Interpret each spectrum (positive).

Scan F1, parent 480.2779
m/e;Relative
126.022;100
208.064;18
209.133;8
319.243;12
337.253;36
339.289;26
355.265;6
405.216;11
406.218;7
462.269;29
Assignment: [M+H-2H2O]+ of C26H45NO7S; a weak lead is taurohyocholic acid, CC(CCC(=O)NCCS(=O)(=O)O)C1CCC2C3C(O)C(O)C4CC(O)CCC4(C)C3CCC12C or something close to it. RT = 7.5 min.
Peaks:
- 126.022: C2H8NO3S+
- 208.064: C7H14NO4S+
- 209.133: C16H17+
- 319.243: C24H31+
- 337.253: C24H33O+
- 339.289: C21H39O3+
- 355.265: C24H35O2+
- 462.269: C26H40NO4S+
Possible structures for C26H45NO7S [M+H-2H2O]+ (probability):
- taurohyocholic acid, CC(CCC(=O)NCCS(=O)(=O)O)C1CCC2C3C(O)C(O)C4CC(O)CCC4(C)C3CCC12C, p=0.11
- Taurocholic acid, CC(CCC(=O)NCCS(=O)(=O)O)C1CCC2C3C(O)CC4CC(O)CCC4(C)C3CC(O)C12C, p=0.03
- not listed, p=0.86

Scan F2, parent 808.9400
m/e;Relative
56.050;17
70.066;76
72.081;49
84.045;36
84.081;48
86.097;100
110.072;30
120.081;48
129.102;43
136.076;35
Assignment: Small ions: 136.076 C8H10NO+, 120.081 C8H10N+, 86.097 C5H12N+, 84.081 C5H10N+, 84.045 C4H6NO+, 72.081 C4H10N+, 70.066 C4H8N+, 56.050 C3H6N+. Commonly read as 136.076 (tyrosine immonium), 120.081 (phenylalanine immonium), 86.097 (leucine or isoleucine immonium), though other structures fit. RT = 5.1 min

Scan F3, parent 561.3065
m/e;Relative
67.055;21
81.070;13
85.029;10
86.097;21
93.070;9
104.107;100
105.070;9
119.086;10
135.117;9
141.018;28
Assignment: Small ions: 135.117 C10H15+, 119.086 C9H11+, 105.070 C8H9+, 104.107 C5H14NO+, 93.070 C7H9+, 86.097 C5H12N+, 85.029 C4H5O2+, 81.070 C6H9+, 67.055 C5H7+. Commonly read as 104.107 (choline), 86.097 (leucine or isoleucine immonium), though other structures fit. RT = 6.3 min

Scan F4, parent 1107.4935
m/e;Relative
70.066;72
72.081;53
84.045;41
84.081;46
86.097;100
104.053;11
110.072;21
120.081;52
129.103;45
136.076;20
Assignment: Small ions: 136.076 C8H10NO+, 120.081 C8H10N+, 110.072 C5H8N3+, 86.097 C5H12N+, 84.081 C5H10N+, 84.045 C4H6NO+, 72.081 C4H10N+, 70.066 C4H8N+. Commonly read as 136.076 (tyrosine immonium), 120.081 (phenylalanine immonium), 110.072 (histidine immonium), though other structures fit. RT = 4.9 min

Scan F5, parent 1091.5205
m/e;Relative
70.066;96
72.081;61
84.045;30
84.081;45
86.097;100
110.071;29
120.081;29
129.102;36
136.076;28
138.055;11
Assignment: Small ions: 138.055 C7H8NO2+, 136.076 C8H10NO+, 120.081 C8H10N+, 110.071 C5H8N3+, 86.097 C5H12N+, 84.081 C5H10N+, 84.045 C4H6NO+, 72.081 C4H10N+, 70.066 C4H8N+. Commonly read as 136.076 (tyrosine immonium), 120.081 (phenylalanine immonium), 110.071 (histidine immonium), though other structures fit. RT = 5.0 min

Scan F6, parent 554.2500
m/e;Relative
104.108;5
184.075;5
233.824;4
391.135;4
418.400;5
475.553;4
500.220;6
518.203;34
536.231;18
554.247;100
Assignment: Neutral losses: 3 H2O to 500.220. Small ions: 104.108 C5H14NO+. Commonly read as 104.108 (choline), though other structures fit. RT = 5.9 min

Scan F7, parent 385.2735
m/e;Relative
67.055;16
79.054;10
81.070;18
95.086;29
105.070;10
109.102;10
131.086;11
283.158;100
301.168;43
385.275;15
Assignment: Ion formula C25H37O3+; adduct and structure open. This ion alone may not settle the call. Much of the strong signal is not assigned to this ion. RT = 6.4 min

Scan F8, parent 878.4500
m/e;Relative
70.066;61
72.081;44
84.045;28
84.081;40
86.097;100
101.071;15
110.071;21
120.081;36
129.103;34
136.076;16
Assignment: Small ions: 136.076 C8H10NO+, 120.081 C8H10N+, 110.071 C5H8N3+, 101.071 C4H9N2O+, 86.097 C5H12N+, 84.081 C5H10N+, 84.045 C4H6NO+, 72.081 C4H10N+, 70.066 C4H8N+. Commonly read as 136.076 (tyrosine immonium), 120.081 (phenylalanine immonium), 110.071 (histidine immonium), though other structures fit. RT = 5.2 min

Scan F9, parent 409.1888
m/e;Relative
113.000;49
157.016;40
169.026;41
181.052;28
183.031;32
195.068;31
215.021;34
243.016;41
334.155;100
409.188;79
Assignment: Likely metal adduct ion. RT = 6.8 min

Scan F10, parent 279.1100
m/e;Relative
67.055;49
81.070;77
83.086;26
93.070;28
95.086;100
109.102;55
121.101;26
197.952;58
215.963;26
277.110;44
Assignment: Small ions: 121.101 C9H13+, 109.102 C8H13+, 95.086 C7H11+, 93.070 C7H9+, 83.086 C6H11+, 81.070 C6H9+, 67.055 C5H7+. RT = 4.8 min

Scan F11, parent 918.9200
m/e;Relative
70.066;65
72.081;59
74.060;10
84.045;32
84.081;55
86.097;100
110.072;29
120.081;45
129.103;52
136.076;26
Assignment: Small ions: 136.076 C8H10NO+, 120.081 C8H10N+, 110.072 C5H8N3+, 86.097 C5H12N+, 84.081 C5H10N+, 84.045 C4H6NO+, 74.060 C3H8NO+, 72.081 C4H10N+, 70.066 C4H8N+. Commonly read as 136.076 (tyrosine immonium), 120.081 (phenylalanine immonium), 110.072 (histidine immonium), though other structures fit. RT = 5.2 min

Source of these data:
Species: Mus musculus
Mass spectrometer: Q Exactive
Material: jejunum
Method: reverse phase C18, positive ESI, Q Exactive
Extract: methanol-water (1:1)
Title: ABX 3D Mouse Plates 1-16
